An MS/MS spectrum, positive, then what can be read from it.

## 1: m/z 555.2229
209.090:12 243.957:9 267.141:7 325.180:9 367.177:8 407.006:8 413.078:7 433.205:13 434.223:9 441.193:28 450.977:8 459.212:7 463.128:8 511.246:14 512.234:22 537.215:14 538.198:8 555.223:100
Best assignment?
Ion formula probably C28H36NaO10+. This scan alone may not settle the call. Observed at 211 s.

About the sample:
Organism or sample type: Citrus medica
Mass spectrometer: maXis 4G
Preparation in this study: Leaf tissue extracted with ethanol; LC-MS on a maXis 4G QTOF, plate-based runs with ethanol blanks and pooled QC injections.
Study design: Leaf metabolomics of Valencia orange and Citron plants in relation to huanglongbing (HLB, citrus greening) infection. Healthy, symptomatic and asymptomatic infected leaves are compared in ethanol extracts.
Extract: ethanol
Material: leaf
Strain: Citron
Title: UCR citrus Valencia Citron 2D leaf mapping full sample set
